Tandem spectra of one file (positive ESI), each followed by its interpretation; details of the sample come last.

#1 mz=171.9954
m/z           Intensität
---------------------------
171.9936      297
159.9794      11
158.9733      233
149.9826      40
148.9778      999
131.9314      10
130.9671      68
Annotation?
Likely inorganic or metal-containing ion. Confidence 0.80. Retention 9.2 min.

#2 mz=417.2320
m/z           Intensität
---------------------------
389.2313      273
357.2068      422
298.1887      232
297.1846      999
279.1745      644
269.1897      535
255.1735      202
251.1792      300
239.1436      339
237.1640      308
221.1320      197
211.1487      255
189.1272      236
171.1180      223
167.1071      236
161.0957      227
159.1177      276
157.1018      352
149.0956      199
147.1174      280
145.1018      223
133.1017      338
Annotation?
The ion is C24H33O6+. A better scan would help confirm this. Confidence 0.97. Retention 9.1 min.

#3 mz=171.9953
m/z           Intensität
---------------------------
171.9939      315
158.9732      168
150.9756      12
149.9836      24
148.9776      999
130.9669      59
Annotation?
Likely inorganic or metal-containing ion. Confidence 0.80. Retention 9.2 min.

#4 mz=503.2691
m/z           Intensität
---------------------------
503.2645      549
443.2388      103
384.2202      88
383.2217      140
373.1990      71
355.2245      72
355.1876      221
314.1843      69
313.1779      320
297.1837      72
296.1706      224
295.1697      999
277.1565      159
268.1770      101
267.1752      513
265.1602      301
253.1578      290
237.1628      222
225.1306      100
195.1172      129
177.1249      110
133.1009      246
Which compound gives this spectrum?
Best ion formula, uncertain: C28H39O8+. A better scan would help confirm this. Confidence 0.75. Retention 9.2 min.

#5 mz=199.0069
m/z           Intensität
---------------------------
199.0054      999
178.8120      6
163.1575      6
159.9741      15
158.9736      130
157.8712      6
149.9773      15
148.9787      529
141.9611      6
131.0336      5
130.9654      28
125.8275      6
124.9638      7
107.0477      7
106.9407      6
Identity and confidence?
Likely inorganic or metal-containing ion. Confidence 0.80. Retention 9.1 min.

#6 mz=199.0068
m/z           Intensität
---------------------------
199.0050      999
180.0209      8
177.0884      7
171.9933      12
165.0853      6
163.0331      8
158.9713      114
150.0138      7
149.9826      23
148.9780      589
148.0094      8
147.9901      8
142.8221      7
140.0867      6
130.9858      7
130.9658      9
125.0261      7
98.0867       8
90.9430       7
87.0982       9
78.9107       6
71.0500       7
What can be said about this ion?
Likely inorganic or metal-containing ion. Confidence 0.80. Retention 9.1 min.

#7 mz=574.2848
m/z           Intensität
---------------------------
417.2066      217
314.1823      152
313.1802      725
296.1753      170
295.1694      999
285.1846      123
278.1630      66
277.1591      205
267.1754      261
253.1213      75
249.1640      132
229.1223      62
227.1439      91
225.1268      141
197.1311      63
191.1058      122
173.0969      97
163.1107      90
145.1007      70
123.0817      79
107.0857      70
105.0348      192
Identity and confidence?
Main product ions: 417.2066 C27H29O4+, 313.1802 C20H25O3+, 295.1694 C20H23O2+, 267.1754 C19H23O+. Tentatively Ingenol 3,20-dibenzoate, CC1=CC23C(=O)C(C=C(COC(=O)c4ccccc4)C(O)C2(O)C1OC(=O)c1ccccc1)C1C(CC3C)C1(C)C or a related isomer (C34H36O7, [M+NH4]+). Class: Prenol lipids. Confidence 0.50. Retention 9.2 min.
Ranked candidates for C34H36O7 [M+NH4]+: Ingenol 3,20-dibenzoate, CC1=CC23C(=O)C(C=C(COC(=O)c4ccccc4)C(O)C2(O)C1OC(=O)c1ccccc1)C1C(CC3C)C1(C)C (0.11); other (0.89)

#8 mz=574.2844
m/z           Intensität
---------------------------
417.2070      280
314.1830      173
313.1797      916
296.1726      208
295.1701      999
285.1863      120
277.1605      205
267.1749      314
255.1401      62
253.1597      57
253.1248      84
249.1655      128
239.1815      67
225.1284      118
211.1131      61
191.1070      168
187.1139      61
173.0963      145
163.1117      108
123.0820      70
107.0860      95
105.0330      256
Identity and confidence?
Assigned ions: 313.1797 C20H25O3+, 295.1701 C20H23O2+, 267.1749 C19H23O+. Tentatively Ingenol 3,20-dibenzoate, CC1=CC23C(=O)C(C=C(COC(=O)c4ccccc4)C(O)C2(O)C1OC(=O)c1ccccc1)C1C(CC3C)C1(C)C or a related isomer (C34H36O7, [M+NH4]+). Class: Prenol lipids. Confidence 0.50. Retention 9.1 min.
Ranked candidates for C34H36O7 [M+NH4]+: Ingenol 3,20-dibenzoate, CC1=CC23C(=O)C(C=C(COC(=O)c4ccccc4)C(O)C2(O)C1OC(=O)c1ccccc1)C1C(CC3C)C1(C)C (0.11); other (0.89)

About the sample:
MS platform: Maxis II q-TOF
Preparation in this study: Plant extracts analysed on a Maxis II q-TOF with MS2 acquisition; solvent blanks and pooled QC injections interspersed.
Run type: pooled QC
Title: Various plant parts
Accession: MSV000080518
